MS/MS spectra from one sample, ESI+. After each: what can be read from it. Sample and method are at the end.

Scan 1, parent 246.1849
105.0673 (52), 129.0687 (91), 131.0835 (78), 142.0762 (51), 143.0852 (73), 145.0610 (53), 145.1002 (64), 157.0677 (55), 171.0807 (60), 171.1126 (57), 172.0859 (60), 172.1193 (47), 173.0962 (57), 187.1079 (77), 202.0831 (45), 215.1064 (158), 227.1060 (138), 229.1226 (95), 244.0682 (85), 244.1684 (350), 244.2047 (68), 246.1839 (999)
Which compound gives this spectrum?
Best ion formula, uncertain: C16H24NO+. RT = 361 s

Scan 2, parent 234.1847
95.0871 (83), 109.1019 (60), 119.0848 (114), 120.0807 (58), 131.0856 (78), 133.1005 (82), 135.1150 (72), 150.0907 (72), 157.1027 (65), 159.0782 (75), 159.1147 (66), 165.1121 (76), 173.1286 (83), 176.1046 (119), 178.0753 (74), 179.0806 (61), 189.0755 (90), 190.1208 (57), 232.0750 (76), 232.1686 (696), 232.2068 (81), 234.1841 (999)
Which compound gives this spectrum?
Best ion formula, uncertain: C15H24NO+. RT = 361 s

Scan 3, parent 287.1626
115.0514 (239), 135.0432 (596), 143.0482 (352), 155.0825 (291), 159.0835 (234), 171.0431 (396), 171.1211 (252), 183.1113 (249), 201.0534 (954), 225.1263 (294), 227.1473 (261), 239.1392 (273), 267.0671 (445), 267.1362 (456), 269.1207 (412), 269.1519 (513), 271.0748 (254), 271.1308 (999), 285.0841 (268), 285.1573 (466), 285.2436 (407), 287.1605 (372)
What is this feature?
Mass differences fit H2O to 269.1519. RT = 362 s

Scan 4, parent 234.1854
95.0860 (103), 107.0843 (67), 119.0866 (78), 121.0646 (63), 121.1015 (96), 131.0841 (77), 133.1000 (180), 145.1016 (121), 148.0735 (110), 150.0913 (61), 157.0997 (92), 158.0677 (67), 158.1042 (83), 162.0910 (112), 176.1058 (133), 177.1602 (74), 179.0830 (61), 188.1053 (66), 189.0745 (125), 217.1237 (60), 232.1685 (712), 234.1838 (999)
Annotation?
The ion is C15H24NO+. RT = 362 s

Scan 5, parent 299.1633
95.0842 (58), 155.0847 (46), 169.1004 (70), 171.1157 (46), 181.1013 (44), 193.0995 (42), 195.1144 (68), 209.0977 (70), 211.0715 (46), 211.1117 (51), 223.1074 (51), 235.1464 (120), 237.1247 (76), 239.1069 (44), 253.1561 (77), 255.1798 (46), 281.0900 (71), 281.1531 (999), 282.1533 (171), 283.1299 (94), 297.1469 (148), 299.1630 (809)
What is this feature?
Best ion formula, uncertain: C19H23O3+. The call may need more than this one scan. RT = 363 s.
Annotated peaks: 299.1630 = C19H23O3+ precursor; 281.1531 = C19H21O2+ (loss of H2O); 239.1069 = C16H15O2+ (loss of C3H8O); 235.1464 = C18H19+ (loss of CH2O2 + H2O); 211.1117 = C15H15O+ (loss of C4H8O2); 181.1013 = C14H13+; 171.1157 = C13H15+; 169.1004 = C13H13+; 155.0847 = C12H11+

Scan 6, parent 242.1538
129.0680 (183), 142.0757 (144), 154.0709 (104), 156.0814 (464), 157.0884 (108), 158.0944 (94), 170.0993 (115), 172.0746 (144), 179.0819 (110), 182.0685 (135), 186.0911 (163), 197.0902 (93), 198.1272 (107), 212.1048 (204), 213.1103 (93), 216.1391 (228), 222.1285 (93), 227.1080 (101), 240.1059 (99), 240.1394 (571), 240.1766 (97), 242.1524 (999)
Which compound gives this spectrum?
The ion is C16H20NO+. RT = 367 s

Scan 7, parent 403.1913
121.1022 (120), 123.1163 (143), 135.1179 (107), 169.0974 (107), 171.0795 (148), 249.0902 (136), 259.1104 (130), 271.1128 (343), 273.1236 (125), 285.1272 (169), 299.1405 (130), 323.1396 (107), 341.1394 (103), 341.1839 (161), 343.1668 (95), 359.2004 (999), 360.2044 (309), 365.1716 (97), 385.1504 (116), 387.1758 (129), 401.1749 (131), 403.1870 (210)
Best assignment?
Best ion formula, uncertain: C26H27O4+. Another ion of the same compound would help confirm this. RT = 372 s.
Annotated peaks: 403.1870 = C26H27O4+ precursor; 359.2004 = C25H27O2+ (loss of CO2); 343.1668 = C24H23O2+ (loss of C2H4O2); 285.1272 = C21H17O+; 271.1128 = C20H15O+; 259.1104 = C19H15O+; 249.0902 = C17H13O2+; 171.0795 = C12H11O+; 123.1163 = C9H15+

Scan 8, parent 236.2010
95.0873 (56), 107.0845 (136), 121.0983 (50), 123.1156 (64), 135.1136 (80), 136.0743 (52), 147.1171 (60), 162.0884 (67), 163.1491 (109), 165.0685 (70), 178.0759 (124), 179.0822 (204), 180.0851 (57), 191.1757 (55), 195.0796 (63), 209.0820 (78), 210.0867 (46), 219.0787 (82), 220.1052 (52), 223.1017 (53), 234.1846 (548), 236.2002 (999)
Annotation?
Best ion formula, uncertain: C15H26NO+. RT = 372 s

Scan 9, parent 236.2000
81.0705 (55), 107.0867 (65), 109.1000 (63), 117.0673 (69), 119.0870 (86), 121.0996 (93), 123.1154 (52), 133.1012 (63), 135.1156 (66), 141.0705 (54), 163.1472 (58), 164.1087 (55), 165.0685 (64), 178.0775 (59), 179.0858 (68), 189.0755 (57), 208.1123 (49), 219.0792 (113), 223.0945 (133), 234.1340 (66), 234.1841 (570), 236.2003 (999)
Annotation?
Best ion formula, uncertain: C15H26NO+. A better scan would help confirm this. RT = 374 s

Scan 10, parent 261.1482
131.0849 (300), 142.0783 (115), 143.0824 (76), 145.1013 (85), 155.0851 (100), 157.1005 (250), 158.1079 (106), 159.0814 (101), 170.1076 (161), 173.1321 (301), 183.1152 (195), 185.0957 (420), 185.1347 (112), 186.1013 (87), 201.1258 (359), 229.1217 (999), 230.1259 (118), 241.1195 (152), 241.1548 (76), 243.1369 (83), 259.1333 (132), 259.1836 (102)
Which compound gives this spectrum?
Likely formula C16H20O3 ([M+H]+, ion C16H21O3+). RT = 383 s.
Annotated peaks: 243.1369 = C16H19O2+ (loss of H2O); 229.1217 = C15H17O2+ (loss of CH4O); 185.0957 = C13H13O+ (loss of C3H8O2); 173.1321 = C13H17+ (loss of C3H4O3); 158.1079 = C12H14+•; 157.1005 = C12H13+; 155.0851 = C12H11+; 145.1013 = C11H13+; 142.0783 = C11H10+•; 131.0849 = C10H11+

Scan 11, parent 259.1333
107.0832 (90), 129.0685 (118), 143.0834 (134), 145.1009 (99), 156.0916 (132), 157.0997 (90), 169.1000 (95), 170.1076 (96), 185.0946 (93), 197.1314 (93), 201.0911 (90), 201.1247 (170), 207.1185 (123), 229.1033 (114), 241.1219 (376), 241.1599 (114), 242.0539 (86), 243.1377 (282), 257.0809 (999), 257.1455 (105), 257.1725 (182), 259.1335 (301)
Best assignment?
Best ion formula, uncertain: C16H19O3+. RT = 389 s

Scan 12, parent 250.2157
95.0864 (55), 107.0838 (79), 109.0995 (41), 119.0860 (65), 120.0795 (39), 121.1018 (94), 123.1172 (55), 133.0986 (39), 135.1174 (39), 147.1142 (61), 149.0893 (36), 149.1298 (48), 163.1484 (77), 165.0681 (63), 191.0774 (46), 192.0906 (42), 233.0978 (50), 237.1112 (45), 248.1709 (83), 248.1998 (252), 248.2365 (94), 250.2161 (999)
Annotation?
Best ion formula, uncertain: C16H28NO+. RT = 395 s

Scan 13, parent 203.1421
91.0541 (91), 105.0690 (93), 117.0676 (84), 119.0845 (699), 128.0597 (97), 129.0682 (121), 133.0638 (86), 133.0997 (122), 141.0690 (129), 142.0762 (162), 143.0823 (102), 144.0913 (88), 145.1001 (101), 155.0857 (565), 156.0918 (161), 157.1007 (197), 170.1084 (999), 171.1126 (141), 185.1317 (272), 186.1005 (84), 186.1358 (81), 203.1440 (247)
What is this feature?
Likely formula C14H18O ([M+H]+, ion C14H19O+). RT = 398 s.
Annotated peaks: 203.1440 = C14H19O+ precursor; 185.1317 = C14H17+ (loss of H2O); 170.1084 = C13H14+•; 157.1007 = C12H13+ (loss of C2H6O); 155.0857 = C12H11+ (loss of C2H8O); 145.1001 = C11H13+ (loss of C3H6O); 141.0690 = C11H9+ (loss of C3H10O); 133.0638 = C9H9O+ (loss of C5H10); 119.0845 = C9H11+ (loss of C5H8O); 105.0690 = C8H9+ (loss of C6H10O); 91.0541 = C7H7+

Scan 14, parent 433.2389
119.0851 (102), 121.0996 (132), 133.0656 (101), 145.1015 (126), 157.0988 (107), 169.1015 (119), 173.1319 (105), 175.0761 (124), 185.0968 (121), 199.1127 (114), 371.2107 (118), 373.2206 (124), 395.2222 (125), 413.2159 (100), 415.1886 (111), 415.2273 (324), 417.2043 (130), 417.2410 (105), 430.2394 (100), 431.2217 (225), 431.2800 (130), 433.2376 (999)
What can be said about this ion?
Mass differences fit H2O to 415.2273. Low-mass fragments fit 173.1319 C13H17+, 169.1015 C13H13+, 145.1015 C11H13+, 119.0851 C9H11+. RT = 411 s

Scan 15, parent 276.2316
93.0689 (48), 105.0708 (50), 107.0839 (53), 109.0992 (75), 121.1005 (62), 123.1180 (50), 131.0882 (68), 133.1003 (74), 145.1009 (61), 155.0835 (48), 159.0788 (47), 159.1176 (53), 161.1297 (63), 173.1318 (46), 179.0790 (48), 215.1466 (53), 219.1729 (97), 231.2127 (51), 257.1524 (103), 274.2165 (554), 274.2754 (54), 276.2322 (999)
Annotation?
Best ion formula, uncertain: C18H30NO+. RT = 412 s

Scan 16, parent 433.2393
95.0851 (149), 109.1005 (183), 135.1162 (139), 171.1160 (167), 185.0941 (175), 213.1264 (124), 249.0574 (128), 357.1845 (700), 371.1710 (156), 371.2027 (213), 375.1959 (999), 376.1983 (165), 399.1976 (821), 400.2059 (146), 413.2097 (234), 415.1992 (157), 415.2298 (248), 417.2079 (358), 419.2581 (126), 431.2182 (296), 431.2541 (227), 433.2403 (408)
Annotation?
Mass differences fit H2O to 415.2298. Low-mass fragments fit 171.1160 C13H15+, 135.1162 C10H15+, 109.1005 C8H13+, 95.0851 C7H11+. RT = 415 s

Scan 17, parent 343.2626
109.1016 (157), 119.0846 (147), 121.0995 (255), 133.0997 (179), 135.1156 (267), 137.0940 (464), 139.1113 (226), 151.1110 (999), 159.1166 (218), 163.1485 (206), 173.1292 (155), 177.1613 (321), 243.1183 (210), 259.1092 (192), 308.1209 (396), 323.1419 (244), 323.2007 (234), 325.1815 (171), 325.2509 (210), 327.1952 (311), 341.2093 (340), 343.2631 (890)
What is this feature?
Mass differences fit H2O to 325.2509. Low-mass fragments fit 163.1485 C12H19+, 159.1166 C12H15+, 119.0846 C9H11+, 109.1016 C8H13+. RT = 422 s

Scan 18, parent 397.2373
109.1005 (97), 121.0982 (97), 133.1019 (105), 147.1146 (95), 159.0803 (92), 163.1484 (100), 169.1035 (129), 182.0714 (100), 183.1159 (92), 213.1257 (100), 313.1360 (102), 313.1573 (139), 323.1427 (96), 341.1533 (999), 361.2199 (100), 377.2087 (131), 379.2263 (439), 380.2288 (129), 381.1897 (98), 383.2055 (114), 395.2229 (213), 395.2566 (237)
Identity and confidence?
Best ion formula, uncertain: C25H33O4+. RT = 432 s

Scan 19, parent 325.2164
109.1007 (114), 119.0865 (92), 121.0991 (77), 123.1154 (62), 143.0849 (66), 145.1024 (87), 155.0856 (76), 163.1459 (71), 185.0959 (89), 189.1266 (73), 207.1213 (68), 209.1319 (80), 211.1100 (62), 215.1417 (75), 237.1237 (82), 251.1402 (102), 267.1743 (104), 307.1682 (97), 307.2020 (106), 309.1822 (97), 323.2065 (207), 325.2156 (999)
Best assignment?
The ion is C22H29O2+. RT = 436 s

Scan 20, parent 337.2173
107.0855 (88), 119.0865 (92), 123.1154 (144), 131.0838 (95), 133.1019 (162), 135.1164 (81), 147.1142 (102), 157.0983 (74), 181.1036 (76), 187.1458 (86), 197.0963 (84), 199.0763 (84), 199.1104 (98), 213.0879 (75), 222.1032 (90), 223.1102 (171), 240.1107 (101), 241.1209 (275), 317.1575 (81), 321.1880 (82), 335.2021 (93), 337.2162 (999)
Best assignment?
Formula candidates: C23H29O2+, score 0.93. Under C23H29O2+: peaks explained: 241.1209 C16H17O2+, 223.1102 C16H15O+, 199.1104 C14H15O+, 199.0763 C13H11O2+, 197.0963 C14H13O+, 135.1164 C10H15+, 133.1019 C10H13+, 107.0855 C8H11+. RT = 437 s

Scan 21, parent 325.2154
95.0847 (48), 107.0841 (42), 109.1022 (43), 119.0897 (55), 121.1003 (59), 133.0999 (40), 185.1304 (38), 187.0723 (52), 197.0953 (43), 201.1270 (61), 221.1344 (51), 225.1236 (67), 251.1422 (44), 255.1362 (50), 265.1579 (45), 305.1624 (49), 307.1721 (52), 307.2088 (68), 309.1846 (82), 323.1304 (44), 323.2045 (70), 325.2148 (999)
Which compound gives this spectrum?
Best ion formula, uncertain: C22H29O2+. RT = 437 s

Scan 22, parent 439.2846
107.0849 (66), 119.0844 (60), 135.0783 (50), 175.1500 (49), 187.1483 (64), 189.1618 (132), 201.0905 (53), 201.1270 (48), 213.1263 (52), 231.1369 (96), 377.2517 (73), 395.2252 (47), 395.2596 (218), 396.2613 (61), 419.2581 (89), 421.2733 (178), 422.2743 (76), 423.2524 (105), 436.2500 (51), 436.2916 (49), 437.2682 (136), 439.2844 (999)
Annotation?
The ion is C28H39O4+. RT = 439 s

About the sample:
Source given for the study: food metagenome
Acquired on: maXis
Study design: Untargeted metabolomics of diverse complex food samples, including condiments, sauces, spices and sweeteners, extracted with ethanol. The study is a survey of food chemistry with no designed group comparison.
Preparation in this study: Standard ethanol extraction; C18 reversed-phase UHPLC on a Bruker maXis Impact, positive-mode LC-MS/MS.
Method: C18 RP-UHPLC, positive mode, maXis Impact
Material: black soil amendment
Extract: ethanol
Title: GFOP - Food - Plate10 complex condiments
